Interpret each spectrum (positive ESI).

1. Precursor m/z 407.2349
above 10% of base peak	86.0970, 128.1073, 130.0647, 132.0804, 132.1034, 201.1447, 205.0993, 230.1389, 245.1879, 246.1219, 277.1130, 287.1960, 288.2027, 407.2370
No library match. No formula scored well. Small ions: 132.0804 C9H10N+, 130.0647 C9H8N+, 128.1073 C7H14NO+, 86.0970 C5H12N+. Often a marker: 86.0970 (leucine or isoleucine immonium); isomers are possible. Retention 3.2 min.

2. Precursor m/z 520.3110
below 10%	116.0727, 136.0764 [C8H10NO+], 517.8189
above 10% of base peak	86.0976 [C5H12N+], 120.0808 [C8H10N+], 159.0905, 199.1790, 219.1126 [C12H15N2O2+], 227.1740, 294.1427, 374.2440 [C21H32N3O3+ loss of C5H10N2O3], 445.2798 [C24H37N4O4+ loss of C2H5NO2], 518.2898, 520.3144 [precursor]
Tentative composition C26H42N5O6+. This scan alone may not settle the call. Retention 3.2 min.

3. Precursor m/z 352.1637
below 10%	142.0647 [C10H8N+], 146.0599 [C9H8NO+]
above 10% of base peak	86.0975 [C5H12N+], 120.0819 [C8H10N+], 130.0642, 132.0811 [C9H10N+], 144.0778 [C5H10N3O2+], 149.0192, 159.0919 [C10H11N2+ loss of C10H11NO3], 170.0585, 257.1885, 335.1393 [C20H19N2O3+ loss of NH3], 336.1380, 352.1629 [precursor]
[M+H]+ of C20H21N3O3; a weak lead is Trp-Phe, NC(Cc1c[nH]c2ccccc12)C(=O)NC(Cc1ccccc1)C(=O)O or something close to it. This scan alone may not settle the call. Retention 3.2 min.
Candidates for C20H21N3O3 [M+H]+, with the chance of each: Trp-Phe, NC(Cc1c[nH]c2ccccc12)C(=O)NC(Cc1ccccc1)C(=O)O, p=16%; H-phe-trp-oh, NC(Cc1ccccc1)C(=O)NC(Cc1c[nH]c2ccccc12)C(=O)O, p=6%; none of these, p=78%

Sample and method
Species: Mus musculus
Acquired on: maXis
Preparation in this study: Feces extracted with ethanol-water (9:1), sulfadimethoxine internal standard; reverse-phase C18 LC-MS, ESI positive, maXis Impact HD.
Extract: ethanol-water (9:1)
Treatment: high-fat diet
Antibiotics: none
Material: feces
Health: SI, NASH, obese
Time: 11 months
Strain: C57Bl/6
Method: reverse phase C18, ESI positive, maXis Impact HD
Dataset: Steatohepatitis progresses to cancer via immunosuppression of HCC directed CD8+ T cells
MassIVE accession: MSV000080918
